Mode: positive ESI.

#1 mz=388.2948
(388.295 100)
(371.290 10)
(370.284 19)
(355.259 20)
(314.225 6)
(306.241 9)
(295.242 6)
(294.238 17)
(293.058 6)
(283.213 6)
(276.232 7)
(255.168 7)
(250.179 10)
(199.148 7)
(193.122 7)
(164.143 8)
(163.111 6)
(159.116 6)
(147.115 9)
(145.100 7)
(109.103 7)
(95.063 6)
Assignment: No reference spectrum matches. No confident formula. Mass differences fit H2O to 370.284. Small ions: 164.143 C11H18N+, 159.116 C12H15+, 145.100 C11H13+. Observed at 7.5 min.

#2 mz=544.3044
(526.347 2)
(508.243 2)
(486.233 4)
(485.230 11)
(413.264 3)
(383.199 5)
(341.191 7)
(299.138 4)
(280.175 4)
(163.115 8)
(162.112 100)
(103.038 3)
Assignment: Ion C29H47KNO6+, likely [M+K]+ of C29H47NO6; structure open. This ion alone may not settle the call. (p = 0.71). Observed at 7.5 min.
Fragment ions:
  162.112 C7H16NO3+
  383.199 C22H32KO3+
  485.230 C26H38KO6+

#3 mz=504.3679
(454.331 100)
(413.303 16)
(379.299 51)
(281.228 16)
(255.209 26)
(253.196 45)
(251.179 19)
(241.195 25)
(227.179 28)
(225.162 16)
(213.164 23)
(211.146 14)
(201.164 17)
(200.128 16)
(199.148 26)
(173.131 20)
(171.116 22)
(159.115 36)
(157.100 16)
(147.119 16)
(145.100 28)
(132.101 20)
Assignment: Best ion formula, uncertain: C30H50NO5+. (p = 0.54). Observed at 7.5 min.
Fragment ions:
  132.101 C6H14NO2+
  159.115 C12H15+
  171.116 C13H15+
  173.131 C13H17+
  199.148 C15H19+
  200.128 C10H18NO3+
  201.164 C15H21+
  211.146 C16H19+
  213.164 C16H21+
  227.179 C17H23+
  241.195 C18H25+
  251.179 C19H23+
  253.196 C19H25+
  255.209 C19H27+
  379.299 C27H39O+
  413.303 C27H41O3+
  454.331 C29H44NO3+

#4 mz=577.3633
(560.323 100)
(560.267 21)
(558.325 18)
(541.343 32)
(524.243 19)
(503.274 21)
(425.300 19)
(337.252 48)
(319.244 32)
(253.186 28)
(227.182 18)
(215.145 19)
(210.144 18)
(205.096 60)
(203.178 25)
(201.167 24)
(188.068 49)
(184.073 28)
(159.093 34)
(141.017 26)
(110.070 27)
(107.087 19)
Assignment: Best ion formula, uncertain: C35H49N2O5+. Observed at 7.6 min.

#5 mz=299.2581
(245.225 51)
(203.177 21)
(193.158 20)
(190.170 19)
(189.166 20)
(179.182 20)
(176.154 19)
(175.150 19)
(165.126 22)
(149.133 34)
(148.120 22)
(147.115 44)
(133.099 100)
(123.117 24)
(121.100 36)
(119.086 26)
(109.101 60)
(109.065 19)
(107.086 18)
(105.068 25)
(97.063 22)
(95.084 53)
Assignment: Composition C18H35O3+; not identified further. This ion alone may not settle the call. Some main peaks are unassigned, so the spectrum may be mixed. Observed at 7.8 min.

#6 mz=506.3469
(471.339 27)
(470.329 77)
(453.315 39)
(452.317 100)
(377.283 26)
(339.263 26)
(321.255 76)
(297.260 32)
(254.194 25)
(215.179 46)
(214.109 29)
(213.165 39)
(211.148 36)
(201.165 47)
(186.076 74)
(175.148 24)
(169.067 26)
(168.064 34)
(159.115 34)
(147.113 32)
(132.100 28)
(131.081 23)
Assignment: Best ion formula, uncertain: C29H48NO6+. (p = 0.78). Observed at 7.9 min.
Candidates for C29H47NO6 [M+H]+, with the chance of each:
  CC(CCC(=O)N1CC(O)CC1C(=O)O)C1CCC2C3C(O)CC4CC(O)CCC4(C)C3CCC12C 16%
  CCOC(=O)CNC(=O)CCC(C)C1CCC2C3C(OC=O)CC4CC(O)CCC4(C)C3CCC12C 4%
  COC(=O)CCC(C)C1CCC2C3CCC4CC(NC(=O)CCC(=O)O)CCC4(C)C3CC(O)C12C 4%
  something else 76%
Fragment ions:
  168.064 C8H10NO3+
  175.148 C13H19+
  186.076 C8H12NO4+
  201.165 C15H21+
  211.148 C16H19+
  213.165 C16H21+
  215.179 C16H23+
  377.283 C27H37O+
  452.317 C29H42NO3+
  470.329 C29H44NO4+

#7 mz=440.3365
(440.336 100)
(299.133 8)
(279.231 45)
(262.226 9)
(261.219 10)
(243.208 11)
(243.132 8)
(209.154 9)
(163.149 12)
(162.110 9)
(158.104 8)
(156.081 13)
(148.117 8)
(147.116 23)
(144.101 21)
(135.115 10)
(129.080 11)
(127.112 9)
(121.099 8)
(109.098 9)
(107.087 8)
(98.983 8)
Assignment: Best ion formula, uncertain: C25H46NO5+. Observed at 7.9 min.

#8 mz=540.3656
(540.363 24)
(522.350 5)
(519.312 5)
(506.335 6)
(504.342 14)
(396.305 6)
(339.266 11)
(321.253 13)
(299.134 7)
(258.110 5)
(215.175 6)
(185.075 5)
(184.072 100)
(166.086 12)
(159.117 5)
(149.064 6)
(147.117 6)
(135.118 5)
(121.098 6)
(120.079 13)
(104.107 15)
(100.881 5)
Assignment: Best ion formula, uncertain: C26H55NO8P+. (p = 0.54). Observed at 7.9 min.
Fragment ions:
  104.107 C5H14NO+
  135.118 C10H15+
  147.117 C11H15+
  159.117 C12H15+
  166.086 C9H12NO2+
  184.072 C5H15NO4P+
  321.253 C17H38O3P+
  339.266 C17H40O4P+
  504.342 C26H51NO6P+
  540.363 C26H55NO8P+ precursor

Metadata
Listed for the study as a whole: Homo sapiens, Rattus norvegicus
Mass spectrometer: maXis
Preparation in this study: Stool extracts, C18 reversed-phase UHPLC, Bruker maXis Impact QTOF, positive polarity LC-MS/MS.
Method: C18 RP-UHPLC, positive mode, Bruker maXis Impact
Material: stool
Dataset: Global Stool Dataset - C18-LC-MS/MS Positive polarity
Keywords: Stool
